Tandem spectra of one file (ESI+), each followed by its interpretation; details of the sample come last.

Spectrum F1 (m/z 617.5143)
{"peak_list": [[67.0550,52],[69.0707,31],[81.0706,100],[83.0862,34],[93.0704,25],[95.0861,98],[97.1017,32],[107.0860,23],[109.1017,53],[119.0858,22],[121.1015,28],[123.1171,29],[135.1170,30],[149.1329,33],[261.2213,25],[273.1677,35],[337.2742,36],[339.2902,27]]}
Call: By mass alone: 123.1171 C9H15+, 121.1015 C9H13+, 119.0858 C9H11+, 109.1017 C8H13+, 107.0860 C8H11+, 97.1017 C7H13+, 95.0861 C7H11+, 93.0704 C7H9+, 83.0862 C6H11+, 81.0706 C6H9+, 69.0707 C5H9+, 67.0550 C5H7+. Eluted at 69.1 min.

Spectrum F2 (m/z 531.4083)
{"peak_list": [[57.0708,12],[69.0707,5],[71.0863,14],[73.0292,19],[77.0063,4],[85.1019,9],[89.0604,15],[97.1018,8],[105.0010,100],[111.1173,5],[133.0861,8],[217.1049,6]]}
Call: By mass alone: 111.1173 C8H15+, 97.1018 C7H13+, 89.0604 C4H9O2+, 85.1019 C6H13+, 73.0292 C3H5O2+, 71.0863 C5H11+, 69.0707 C5H9+, 57.0708 C4H9+. Commonly read as 89.0604 (polyethylene glycol unit), though other structures fit. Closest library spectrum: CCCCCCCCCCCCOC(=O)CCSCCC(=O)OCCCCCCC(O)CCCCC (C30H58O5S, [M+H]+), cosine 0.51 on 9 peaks; too weak to name it. Eluted at 69.1 min.

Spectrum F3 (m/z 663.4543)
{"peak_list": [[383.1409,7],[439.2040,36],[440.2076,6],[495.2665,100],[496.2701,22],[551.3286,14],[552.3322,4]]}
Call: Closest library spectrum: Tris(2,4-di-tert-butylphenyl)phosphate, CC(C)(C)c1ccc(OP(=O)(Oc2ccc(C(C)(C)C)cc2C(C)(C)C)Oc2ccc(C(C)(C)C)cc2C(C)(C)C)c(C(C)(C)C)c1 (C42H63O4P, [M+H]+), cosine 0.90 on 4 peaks; too weak to name it. Eluted at 69.1 min.

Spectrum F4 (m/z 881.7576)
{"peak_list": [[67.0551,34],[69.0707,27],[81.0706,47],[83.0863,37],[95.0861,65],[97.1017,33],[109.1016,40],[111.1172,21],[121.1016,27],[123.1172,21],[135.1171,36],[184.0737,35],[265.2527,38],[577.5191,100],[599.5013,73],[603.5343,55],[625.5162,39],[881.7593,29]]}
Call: By mass alone: 123.1172 C9H15+, 121.1016 C9H13+, 111.1172 C8H15+, 109.1016 C8H13+, 97.1017 C7H13+, 95.0861 C7H11+, 83.0863 C6H11+, 81.0706 C6H9+, 69.0707 C5H9+, 67.0551 C5H7+. Eluted at 69.2 min.

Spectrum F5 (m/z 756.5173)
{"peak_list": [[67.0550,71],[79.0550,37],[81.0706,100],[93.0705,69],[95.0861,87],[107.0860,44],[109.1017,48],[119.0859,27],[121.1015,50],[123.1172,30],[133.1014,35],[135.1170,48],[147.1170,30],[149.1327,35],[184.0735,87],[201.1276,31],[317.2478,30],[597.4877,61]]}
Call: By mass alone: 147.1170 C11H15+, 133.1014 C10H13+, 123.1172 C9H15+, 121.1015 C9H13+, 119.0859 C9H11+, 109.1017 C8H13+, 107.0860 C8H11+, 95.0861 C7H11+, 93.0705 C7H9+, 81.0706 C6H9+, 79.0550 C6H7+, 67.0550 C5H7+. Eluted at 69.2 min.

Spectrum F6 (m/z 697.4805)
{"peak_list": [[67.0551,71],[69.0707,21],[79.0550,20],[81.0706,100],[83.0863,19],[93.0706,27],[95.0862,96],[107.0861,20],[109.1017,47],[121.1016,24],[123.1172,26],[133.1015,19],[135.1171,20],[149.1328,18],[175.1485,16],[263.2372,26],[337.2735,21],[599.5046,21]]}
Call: By mass alone: 133.1015 C10H13+, 123.1172 C9H15+, 121.1016 C9H13+, 109.1017 C8H13+, 107.0861 C8H11+, 95.0862 C7H11+, 93.0706 C7H9+, 83.0863 C6H11+, 81.0706 C6H9+, 79.0550 C6H7+, 69.0707 C5H9+, 67.0551 C5H7+. Eluted at 69.2 min.

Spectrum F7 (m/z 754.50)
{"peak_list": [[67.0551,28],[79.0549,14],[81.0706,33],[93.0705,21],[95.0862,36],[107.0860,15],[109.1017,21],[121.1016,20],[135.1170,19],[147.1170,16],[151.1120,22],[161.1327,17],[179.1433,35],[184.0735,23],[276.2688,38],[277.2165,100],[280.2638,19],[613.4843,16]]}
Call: By mass alone: 161.1327 C12H17+, 147.1170 C11H15+, 121.1016 C9H13+, 109.1017 C8H13+, 107.0860 C8H11+, 95.0862 C7H11+, 93.0705 C7H9+, 81.0706 C6H9+, 79.0549 C6H7+, 67.0551 C5H7+. Eluted at 69.2 min.

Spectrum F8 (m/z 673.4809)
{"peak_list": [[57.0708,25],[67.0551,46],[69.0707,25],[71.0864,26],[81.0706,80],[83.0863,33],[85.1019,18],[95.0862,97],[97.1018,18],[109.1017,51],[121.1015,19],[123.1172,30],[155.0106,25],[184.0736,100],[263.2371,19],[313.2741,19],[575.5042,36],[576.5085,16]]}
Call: By mass alone: 123.1172 C9H15+, 121.1015 C9H13+, 109.1017 C8H13+, 97.1018 C7H13+, 95.0862 C7H11+, 85.1019 C6H13+, 83.0863 C6H11+, 81.0706 C6H9+, 71.0864 C5H11+, 69.0707 C5H9+, 67.0551 C5H7+, 57.0708 C4H9+. Eluted at 69.2 min.

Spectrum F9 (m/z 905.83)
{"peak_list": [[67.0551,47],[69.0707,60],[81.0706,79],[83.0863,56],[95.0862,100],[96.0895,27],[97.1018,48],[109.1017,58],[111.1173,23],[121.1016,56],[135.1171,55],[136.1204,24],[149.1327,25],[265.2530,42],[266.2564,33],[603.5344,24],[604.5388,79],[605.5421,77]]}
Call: By mass alone: 121.1016 C9H13+, 111.1173 C8H15+, 109.1017 C8H13+, 97.1018 C7H13+, 95.0862 C7H11+, 83.0863 C6H11+, 81.0706 C6H9+, 69.0707 C5H9+, 67.0551 C5H7+. Eluted at 69.3 min.

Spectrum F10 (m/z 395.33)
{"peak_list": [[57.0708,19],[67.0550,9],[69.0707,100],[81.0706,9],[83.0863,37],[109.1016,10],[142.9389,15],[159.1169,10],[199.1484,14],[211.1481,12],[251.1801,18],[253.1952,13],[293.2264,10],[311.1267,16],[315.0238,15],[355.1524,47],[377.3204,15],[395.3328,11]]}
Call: By mass alone: 159.1169 C12H15+, 109.1016 C8H13+, 83.0863 C6H11+, 81.0706 C6H9+, 69.0707 C5H9+, 67.0550 C5H7+, 57.0708 C4H9+. Eluted at 69.3 min.

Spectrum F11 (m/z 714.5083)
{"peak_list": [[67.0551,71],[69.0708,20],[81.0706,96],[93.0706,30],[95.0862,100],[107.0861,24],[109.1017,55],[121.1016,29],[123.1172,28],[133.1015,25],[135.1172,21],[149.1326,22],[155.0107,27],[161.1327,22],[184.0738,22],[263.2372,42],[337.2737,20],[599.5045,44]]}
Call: By mass alone: 161.1327 C12H17+, 133.1015 C10H13+, 123.1172 C9H15+, 121.1016 C9H13+, 109.1017 C8H13+, 107.0861 C8H11+, 95.0862 C7H11+, 93.0706 C7H9+, 81.0706 C6H9+, 69.0708 C5H9+, 67.0551 C5H7+. Eluted at 69.3 min.

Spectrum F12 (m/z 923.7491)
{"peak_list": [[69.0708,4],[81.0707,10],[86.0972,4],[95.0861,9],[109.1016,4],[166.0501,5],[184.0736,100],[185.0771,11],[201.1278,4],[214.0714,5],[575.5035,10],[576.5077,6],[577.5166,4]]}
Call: By mass alone: 95.0861 C7H11+, 81.0707 C6H9+. Eluted at 69.3 min.

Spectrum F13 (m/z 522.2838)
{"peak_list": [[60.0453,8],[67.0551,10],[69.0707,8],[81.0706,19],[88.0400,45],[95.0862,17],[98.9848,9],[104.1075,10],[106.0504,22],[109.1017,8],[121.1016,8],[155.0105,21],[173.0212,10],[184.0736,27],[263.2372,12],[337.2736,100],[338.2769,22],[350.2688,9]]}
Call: By mass alone: 121.1016 C9H13+, 109.1017 C8H13+, 106.0504 C3H8NO3+, 104.1075 C5H14NO+, 95.0862 C7H11+, 88.0400 C3H6NO2+, 81.0706 C6H9+, 69.0707 C5H9+, 67.0551 C5H7+, 60.0453 C2H6NO+. Eluted at 69.3 min.

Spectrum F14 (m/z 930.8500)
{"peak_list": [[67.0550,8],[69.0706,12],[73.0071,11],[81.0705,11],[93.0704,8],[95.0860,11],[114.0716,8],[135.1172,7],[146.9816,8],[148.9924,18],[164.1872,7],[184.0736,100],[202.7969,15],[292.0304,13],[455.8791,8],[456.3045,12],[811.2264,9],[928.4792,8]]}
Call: By mass alone: 95.0860 C7H11+, 93.0704 C7H9+, 81.0705 C6H9+, 69.0706 C5H9+, 67.0550 C5H7+. Eluted at 69.4 min.

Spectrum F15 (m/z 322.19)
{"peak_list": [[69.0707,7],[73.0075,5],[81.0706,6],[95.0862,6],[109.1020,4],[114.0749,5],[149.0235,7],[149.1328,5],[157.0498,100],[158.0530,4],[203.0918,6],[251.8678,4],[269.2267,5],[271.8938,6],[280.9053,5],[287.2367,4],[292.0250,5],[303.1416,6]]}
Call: By mass alone: 95.0862 C7H11+, 81.0706 C6H9+, 69.0707 C5H9+. Eluted at 69.4 min.

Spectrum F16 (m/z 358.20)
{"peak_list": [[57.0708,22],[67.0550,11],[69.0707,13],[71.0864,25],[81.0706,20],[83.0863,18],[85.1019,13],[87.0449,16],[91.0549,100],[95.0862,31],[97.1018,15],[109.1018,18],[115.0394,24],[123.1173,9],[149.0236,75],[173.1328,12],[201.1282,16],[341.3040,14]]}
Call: By mass alone: 173.1328 C13H17+, 123.1173 C9H15+, 115.0394 C5H7O3+, 109.1018 C8H13+, 97.1018 C7H13+, 95.0862 C7H11+, 91.0549 C7H7+, 87.0449 C4H7O2+, 85.1019 C6H13+, 83.0863 C6H11+, 81.0706 C6H9+, 71.0864 C5H11+, 69.0707 C5H9+, 67.0550 C5H7+, 57.0708 C4H9+. Commonly read as 91.0549 (benzyl or tropylium), though other structures fit. Eluted at 69.4 min.

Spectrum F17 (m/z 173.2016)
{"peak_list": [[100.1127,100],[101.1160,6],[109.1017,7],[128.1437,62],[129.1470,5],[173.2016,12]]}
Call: By mass alone: 128.1437 C8H18N+, 100.1127 C6H14N+. Eluted at 69.5 min.

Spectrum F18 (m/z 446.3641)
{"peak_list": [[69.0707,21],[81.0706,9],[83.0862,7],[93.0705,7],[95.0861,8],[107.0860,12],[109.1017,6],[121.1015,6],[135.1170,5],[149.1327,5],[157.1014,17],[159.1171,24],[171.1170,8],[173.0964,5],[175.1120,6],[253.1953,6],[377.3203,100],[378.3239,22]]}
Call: By mass alone: 171.1170 C13H15+, 159.1171 C12H15+, 157.1014 C12H13+, 121.1015 C9H13+, 109.1017 C8H13+, 107.0860 C8H11+, 95.0861 C7H11+, 93.0705 C7H9+, 83.0862 C6H11+, 81.0706 C6H9+, 69.0707 C5H9+. Eluted at 69.5 min.

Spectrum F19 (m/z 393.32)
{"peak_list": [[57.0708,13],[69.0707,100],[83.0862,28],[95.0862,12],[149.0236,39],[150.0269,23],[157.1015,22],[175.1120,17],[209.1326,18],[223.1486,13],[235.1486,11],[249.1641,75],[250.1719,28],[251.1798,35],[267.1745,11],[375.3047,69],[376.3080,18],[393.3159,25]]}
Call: By mass alone: 157.1015 C12H13+, 95.0862 C7H11+, 83.0862 C6H11+, 69.0707 C5H9+, 57.0708 C4H9+. Eluted at 69.5 min.

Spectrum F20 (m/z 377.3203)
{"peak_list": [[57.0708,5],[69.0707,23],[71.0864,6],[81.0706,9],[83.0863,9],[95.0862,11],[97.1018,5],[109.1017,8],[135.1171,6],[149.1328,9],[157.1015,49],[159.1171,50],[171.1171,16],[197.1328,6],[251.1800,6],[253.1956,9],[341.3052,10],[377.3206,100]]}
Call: By mass alone: 171.1171 C13H15+, 159.1171 C12H15+, 157.1015 C12H13+, 109.1017 C8H13+, 97.1018 C7H13+, 95.0862 C7H11+, 83.0863 C6H11+, 81.0706 C6H9+, 71.0864 C5H11+, 69.0707 C5H9+, 57.0708 C4H9+. Eluted at 69.5 min.

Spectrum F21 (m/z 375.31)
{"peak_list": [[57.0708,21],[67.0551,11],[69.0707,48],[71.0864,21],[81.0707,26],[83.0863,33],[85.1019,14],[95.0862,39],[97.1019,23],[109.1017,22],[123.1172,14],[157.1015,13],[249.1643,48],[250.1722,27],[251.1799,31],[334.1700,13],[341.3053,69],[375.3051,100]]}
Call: By mass alone: 157.1015 C12H13+, 123.1172 C9H15+, 109.1017 C8H13+, 97.1019 C7H13+, 95.0862 C7H11+, 85.1019 C6H13+, 83.0863 C6H11+, 81.0707 C6H9+, 71.0864 C5H11+, 69.0707 C5H9+, 67.0551 C5H7+, 57.0708 C4H9+. Eluted at 69.5 min.

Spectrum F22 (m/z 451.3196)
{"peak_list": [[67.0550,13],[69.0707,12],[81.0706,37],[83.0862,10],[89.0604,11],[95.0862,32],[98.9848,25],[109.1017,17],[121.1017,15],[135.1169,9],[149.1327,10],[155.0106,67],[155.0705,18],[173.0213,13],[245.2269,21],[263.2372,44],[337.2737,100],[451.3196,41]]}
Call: By mass alone: 121.1017 C9H13+, 109.1017 C8H13+, 95.0862 C7H11+, 89.0604 C4H9O2+, 83.0862 C6H11+, 81.0706 C6H9+, 69.0707 C5H9+, 67.0550 C5H7+. Eluted at 69.5 min.

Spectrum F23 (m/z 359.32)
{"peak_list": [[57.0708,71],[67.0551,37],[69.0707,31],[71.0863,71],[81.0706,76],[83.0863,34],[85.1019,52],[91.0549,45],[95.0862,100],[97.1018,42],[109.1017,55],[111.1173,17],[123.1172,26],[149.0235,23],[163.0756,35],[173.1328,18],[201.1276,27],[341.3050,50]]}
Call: By mass alone: 123.1172 C9H15+, 111.1173 C8H15+, 109.1017 C8H13+, 97.1018 C7H13+, 95.0862 C7H11+, 91.0549 C7H7+, 85.1019 C6H13+, 83.0863 C6H11+, 81.0706 C6H9+, 71.0863 C5H11+, 69.0707 C5H9+, 67.0551 C5H7+, 57.0708 C4H9+. Commonly read as 91.0549 (benzyl or tropylium), though other structures fit. Eluted at 69.5 min.

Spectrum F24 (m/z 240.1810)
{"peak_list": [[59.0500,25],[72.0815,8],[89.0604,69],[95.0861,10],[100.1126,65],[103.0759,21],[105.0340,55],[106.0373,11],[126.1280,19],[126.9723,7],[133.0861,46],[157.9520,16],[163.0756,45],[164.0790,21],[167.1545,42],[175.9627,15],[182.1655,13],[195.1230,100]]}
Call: By mass alone: 167.1545 C10H19N2+. Eluted at 69.5 min.

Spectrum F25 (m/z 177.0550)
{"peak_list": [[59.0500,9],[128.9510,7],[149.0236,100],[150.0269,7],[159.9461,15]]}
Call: By mass alone: 59.0500 C3H7O+. Eluted at 69.6 min.

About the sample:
Sample origin: Aspergillus aculeatus
Acquired on: Q Exactive
Study: FAC-MS A terreus
